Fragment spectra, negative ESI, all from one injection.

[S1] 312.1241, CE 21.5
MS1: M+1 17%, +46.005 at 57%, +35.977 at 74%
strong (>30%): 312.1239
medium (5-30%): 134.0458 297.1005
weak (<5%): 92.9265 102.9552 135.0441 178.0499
Likely feruloyltyramine, COc1cc(C=CC(=O)NCCc2ccc(O)cc2)ccc1O or a close isomer (C18H19NO4, [M-H]-). It comes off at 0.9 min.
Assigned peaks: 312.1239 C18H18NO4- precursor; 297.1005 C17H15NO4-•; 178.0499 C9H8NO3-; 135.0441 C8H7O2-; 134.0458 C4H8NO4-
Possible structures for C18H19NO4 [M-H]- (probability): feruloyltyramine, COc1cc(C=CC(=O)NCCc2ccc(O)cc2)ccc1O, p=0.49; COc1ccc(C=CC(=O)NCCc2ccc(O)cc2)cc1O, p=0.05; N-Caffeoyl O-methyltyramine, COc1ccc(CCNC(=O)C=Cc2ccc(O)c(O)c2)cc1, p=0.04; not listed, p=0.42

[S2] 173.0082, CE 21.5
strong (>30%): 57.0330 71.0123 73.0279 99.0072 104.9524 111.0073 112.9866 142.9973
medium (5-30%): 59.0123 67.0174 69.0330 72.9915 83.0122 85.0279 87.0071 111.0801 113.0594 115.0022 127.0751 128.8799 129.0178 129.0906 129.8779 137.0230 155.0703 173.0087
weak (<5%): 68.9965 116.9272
Neutral losses: CH2O to 142.9973, C2H4O2 to 112.9866, C2H2O3 to 99.0072. The spectrum may be mixed. It comes off at 0.9 min.

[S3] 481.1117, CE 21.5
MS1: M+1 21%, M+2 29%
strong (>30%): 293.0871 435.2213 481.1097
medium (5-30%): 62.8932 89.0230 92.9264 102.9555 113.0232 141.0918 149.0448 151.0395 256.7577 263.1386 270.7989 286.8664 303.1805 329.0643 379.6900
Best ion formula, uncertain: C19H26ClO12-. A better scan would help confirm this. It comes off at 0.9 min.

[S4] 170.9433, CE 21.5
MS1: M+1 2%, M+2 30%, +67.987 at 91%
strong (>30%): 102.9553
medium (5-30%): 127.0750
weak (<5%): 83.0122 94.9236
Likely inorganic or metal-containing ion. It comes off at 0.9 min.

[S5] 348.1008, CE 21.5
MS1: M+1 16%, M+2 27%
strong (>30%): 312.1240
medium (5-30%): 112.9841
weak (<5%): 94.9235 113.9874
C18H19ClNO4-; most likely C18H19NO4 as [M+Cl]-. No structure assigned. It comes off at 0.9 min.
Assigned peaks: 312.1240 C18H18NO4-

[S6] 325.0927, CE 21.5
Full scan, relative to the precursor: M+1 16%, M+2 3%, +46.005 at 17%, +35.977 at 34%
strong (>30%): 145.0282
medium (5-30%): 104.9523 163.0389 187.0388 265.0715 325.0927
Composition C15H17O8-; not identified further. It comes off at 0.9 min.

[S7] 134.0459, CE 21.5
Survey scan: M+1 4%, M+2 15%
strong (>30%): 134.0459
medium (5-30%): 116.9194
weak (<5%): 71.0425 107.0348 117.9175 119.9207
Best ion formula, uncertain: C4H8NO4-. It comes off at 0.9 min.

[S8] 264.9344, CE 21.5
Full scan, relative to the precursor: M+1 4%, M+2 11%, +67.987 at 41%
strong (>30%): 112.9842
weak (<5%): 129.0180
Likely salt cluster ion: C4H4O8Na2K-. It comes off at 0.9 min.

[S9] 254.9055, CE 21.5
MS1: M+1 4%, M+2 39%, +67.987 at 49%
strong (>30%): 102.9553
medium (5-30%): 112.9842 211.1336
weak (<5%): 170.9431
Likely inorganic or metal-containing ion. It comes off at 0.9 min.

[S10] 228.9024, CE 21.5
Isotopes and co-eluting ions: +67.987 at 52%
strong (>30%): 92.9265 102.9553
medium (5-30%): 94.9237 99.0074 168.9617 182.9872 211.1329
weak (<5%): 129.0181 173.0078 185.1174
Likely inorganic or metal-containing ion. It comes off at 0.9 min.

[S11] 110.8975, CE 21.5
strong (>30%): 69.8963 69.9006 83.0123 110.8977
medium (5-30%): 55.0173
Likely inorganic or metal-containing ion. A better scan would help confirm this. It comes off at 0.9 min.

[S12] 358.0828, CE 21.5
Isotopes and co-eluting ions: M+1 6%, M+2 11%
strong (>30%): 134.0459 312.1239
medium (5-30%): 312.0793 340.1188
Best ion formula, uncertain: C12H16N5O6S-. It comes off at 0.9 min.
Assigned peaks: 134.0459 C4H8NO4-

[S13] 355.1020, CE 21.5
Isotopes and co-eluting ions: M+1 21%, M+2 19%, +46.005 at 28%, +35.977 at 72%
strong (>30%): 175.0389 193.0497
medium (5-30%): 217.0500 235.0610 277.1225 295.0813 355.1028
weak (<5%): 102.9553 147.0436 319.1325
Neutral losses: C6H10O5 to 193.0497, C6H12O6 to 175.0389. Ranked ion formulas (unconfirmed): C10H20N4O8P- (score 0.27, explains 76%). It comes off at 0.9 min.

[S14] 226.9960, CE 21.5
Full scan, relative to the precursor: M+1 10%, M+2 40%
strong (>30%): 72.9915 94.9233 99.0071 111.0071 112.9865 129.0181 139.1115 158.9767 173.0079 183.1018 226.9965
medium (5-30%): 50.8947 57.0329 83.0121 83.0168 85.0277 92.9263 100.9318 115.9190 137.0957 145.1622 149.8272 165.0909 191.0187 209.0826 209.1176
Best ion formula, uncertain: C6H8ClO7-. A better scan would help confirm this. It comes off at 0.9 min.

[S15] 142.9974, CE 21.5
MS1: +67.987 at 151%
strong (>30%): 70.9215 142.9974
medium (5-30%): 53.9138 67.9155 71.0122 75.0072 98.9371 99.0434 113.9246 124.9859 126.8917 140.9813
Likely inorganic or metal-containing ion. It comes off at 1.0 min.

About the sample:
Organism: Solanum lycopersicum
Instrument: Thermo Q Exactive Plus Orbitrap
Method: C30 reversed phase, negative mode
Treatment: control (no waterlogging)
Material: roots
Strain: Moneymaker
Extract: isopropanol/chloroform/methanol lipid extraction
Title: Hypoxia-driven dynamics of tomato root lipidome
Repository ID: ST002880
